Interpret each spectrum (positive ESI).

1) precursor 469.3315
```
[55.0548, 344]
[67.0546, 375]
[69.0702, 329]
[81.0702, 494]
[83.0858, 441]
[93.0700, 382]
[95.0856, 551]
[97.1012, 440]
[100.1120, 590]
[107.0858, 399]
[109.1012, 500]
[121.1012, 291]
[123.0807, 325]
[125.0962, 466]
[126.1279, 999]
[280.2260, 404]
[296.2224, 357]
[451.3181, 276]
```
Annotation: Fragments with one fitting formula: 126.1279 C8H16N+, 109.1012 C8H13+, 107.0858 C8H11+, 100.1120 C6H14N+, 97.1012 C7H13+, 95.0856 C7H11+, 83.0858 C6H11+, 81.0702 C6H9+. Formula: undetermined. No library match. Eluted at 5.8 min.

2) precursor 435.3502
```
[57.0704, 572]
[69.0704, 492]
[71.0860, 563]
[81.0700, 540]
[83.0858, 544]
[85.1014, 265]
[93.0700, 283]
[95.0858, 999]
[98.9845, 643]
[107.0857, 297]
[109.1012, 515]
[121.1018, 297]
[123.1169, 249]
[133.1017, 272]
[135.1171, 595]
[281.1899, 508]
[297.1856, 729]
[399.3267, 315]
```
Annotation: Fragments with one fitting formula: 135.1171 C10H15+, 109.1012 C8H13+, 95.0858 C7H11+, 83.0858 C6H11+, 81.0700 C6H9+, 71.0860 C5H11+, 69.0704 C5H9+, 57.0704 C4H9+. Formula: undetermined. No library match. Eluted at 8.3 min.

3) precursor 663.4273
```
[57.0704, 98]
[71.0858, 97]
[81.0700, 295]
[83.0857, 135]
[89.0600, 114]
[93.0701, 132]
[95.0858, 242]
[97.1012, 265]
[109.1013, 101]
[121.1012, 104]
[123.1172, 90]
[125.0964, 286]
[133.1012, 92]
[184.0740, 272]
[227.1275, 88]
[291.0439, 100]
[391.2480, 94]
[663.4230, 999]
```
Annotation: Fragments with one fitting formula: 109.1013 C8H13+, 97.1012 C7H13+, 95.0858 C7H11+, 93.0701 C7H9+, 89.0600 C4H9O2+, 83.0857 C6H11+, 81.0700 C6H9+, 57.0704 C4H9+. Candidate ion formulas, none certain: C42H55N4O3+, score 0.08. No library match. Eluted at 7.6 min.

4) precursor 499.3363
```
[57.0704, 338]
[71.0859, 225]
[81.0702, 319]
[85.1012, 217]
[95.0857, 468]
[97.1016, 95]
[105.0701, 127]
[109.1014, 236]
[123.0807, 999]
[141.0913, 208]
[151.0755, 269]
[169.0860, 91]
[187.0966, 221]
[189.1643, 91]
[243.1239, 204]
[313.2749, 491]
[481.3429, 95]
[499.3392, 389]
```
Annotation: Fragments with one fitting formula: 141.0913 C8H13O2+, 123.0807 C8H11O+, 109.1014 C8H13+, 95.0857 C7H11+, 85.1012 C6H13+, 81.0702 C6H9+, 71.0859 C5H11+, 57.0704 C4H9+. Candidate ion formulas, none certain: C26H47N2O7+, score 0.08. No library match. Eluted at 8.4 min.

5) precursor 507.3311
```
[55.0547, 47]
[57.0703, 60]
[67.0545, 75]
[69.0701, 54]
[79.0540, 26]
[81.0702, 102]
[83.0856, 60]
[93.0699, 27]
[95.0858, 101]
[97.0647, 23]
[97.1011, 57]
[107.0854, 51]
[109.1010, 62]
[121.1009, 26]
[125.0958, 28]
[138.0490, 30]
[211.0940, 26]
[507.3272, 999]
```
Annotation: Candidate ion formulas, none certain: C29H47O7+, score 0.85. Under C29H47O7+: assigned ions: 95.0858 C7H11+, 81.0702 C6H9+. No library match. Eluted at 7.8 min.

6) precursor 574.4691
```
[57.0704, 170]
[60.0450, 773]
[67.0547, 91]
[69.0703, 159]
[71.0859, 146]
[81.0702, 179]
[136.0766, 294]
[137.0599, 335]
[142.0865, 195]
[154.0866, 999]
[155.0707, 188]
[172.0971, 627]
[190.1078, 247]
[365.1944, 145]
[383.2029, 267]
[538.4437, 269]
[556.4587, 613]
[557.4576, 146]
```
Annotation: Losses from the precursor: H2O to 556.4587. Candidate ion formulas, none certain: C32H64NO7+, score 0.85. Top candidate: [M+H]+ of C32H63NO7. Under C32H64NO7+: main product ions: 172.0971 C8H14NO3+, 154.0866 C8H12NO2+, 60.0450 C2H6NO+. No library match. Eluted at 8.1 min.

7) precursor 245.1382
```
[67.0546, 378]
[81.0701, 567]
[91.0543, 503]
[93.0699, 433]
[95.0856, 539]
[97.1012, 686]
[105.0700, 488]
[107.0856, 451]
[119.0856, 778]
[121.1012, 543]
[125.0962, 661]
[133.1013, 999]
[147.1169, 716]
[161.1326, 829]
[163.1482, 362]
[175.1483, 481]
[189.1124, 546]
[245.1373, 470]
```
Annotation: Peaks explained: 147.1169 C11H15+, 119.0856 C9H11+, 97.1012 C7H13+. Best ion formula, uncertain: C12H21O5+. May be an in-source fragment. Confidence 0.63. Eluted at 5.9 min.

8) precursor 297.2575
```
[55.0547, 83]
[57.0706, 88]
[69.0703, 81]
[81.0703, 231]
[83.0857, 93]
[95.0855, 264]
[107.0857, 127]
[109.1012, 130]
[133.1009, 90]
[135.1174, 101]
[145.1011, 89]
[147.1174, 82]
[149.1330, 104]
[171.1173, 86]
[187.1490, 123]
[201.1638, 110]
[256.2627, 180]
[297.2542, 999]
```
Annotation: Fragments with one fitting formula: 149.1330 C11H17+, 145.1011 C11H13+, 135.1174 C10H15+, 109.1012 C8H13+, 107.0857 C8H11+, 95.0855 C7H11+, 83.0857 C6H11+, 81.0703 C6H9+. Formula: undetermined. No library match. Eluted at 8.6 min.

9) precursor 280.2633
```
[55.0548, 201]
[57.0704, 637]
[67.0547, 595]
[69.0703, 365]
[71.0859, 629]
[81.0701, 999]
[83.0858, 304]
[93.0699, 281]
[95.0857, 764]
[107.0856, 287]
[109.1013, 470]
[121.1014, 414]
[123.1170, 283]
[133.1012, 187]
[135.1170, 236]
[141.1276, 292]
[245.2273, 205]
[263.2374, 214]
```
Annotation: Losses from the precursor: NH3 to 263.2374, H2O + NH3 to 245.2273. Fragment formulas: 95.0857 C7H11+, 81.0701 C6H9+. A weak lead: FA 18:2 amide, C18H33NO, [M+H]+. Confidence 0.64. Eluted at 6.0 min.

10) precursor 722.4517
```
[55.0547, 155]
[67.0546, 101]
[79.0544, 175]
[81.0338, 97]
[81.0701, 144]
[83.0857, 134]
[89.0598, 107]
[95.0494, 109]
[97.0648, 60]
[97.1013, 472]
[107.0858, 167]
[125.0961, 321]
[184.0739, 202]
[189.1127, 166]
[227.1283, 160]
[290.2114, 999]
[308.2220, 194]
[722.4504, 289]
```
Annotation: Fragments with one fitting formula: 107.0858 C8H11+, 97.1013 C7H13+, 95.0494 C6H7O+, 89.0598 C4H9O2+, 83.0857 C6H11+, 81.0701 C6H9+, 79.0544 C6H7+, 55.0547 C4H7+. Candidate ion formulas, none certain: C32H68NO16+, score 0.18. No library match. Eluted at 5.5 min.

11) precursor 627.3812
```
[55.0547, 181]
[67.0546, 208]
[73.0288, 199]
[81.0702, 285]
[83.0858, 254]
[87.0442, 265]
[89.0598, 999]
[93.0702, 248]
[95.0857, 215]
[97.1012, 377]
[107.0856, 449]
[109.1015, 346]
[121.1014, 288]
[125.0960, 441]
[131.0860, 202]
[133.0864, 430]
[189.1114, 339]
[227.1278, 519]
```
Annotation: Fragments with one fitting formula: 109.1015 C8H13+, 107.0856 C8H11+, 97.1012 C7H13+, 93.0702 C7H9+, 89.0598 C4H9O2+, 87.0442 C4H7O2+, 83.0858 C6H11+, 81.0702 C6H9+. Formula: undetermined. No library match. Eluted at 6.0 min.

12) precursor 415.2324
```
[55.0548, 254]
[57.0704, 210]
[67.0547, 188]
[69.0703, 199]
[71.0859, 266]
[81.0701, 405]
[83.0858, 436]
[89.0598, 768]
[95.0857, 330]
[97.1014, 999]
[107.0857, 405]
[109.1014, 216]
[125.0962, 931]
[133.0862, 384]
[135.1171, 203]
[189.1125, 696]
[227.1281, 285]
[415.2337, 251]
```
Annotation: The ion is C21H35O8+. A better scan would help confirm this. Confidence 0.92. Eluted at 6.8 min.

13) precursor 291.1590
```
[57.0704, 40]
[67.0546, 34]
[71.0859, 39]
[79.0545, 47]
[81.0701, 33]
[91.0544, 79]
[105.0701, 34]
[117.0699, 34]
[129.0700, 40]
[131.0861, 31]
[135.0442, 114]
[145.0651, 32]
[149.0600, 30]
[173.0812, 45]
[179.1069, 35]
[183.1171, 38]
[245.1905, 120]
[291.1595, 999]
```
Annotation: Peaks explained: 173.0812 C8H13O4+, 135.0442 C8H7O2+, 91.0544 C7H7+, 79.0545 C6H7+. Best ion formula, uncertain: C17H23O4+. Confidence 0.63. Eluted at 6.4 min.

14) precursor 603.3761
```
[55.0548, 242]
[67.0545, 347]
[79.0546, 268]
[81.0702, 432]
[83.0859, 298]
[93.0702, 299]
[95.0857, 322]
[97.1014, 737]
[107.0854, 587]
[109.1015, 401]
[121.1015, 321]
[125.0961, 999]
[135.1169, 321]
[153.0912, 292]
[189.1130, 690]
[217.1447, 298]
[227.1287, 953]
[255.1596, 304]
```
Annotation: Fragments with one fitting formula: 135.1169 C10H15+, 109.1015 C8H13+, 107.0854 C8H11+, 97.1014 C7H13+, 95.0857 C7H11+, 93.0702 C7H9+, 81.0702 C6H9+, 67.0545 C5H7+. Candidate ion formulas, none certain: C32H51N4O7+, score 0.11; C31H55O11+, score 0.09. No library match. Eluted at 5.9 min.

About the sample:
Species: Homo sapiens
Instrument: Q Exactive
Run details: method: C18 RP-UHPLC Q Exactive positive; swab type: S3; material: feces; extract: 90% methanol
Study: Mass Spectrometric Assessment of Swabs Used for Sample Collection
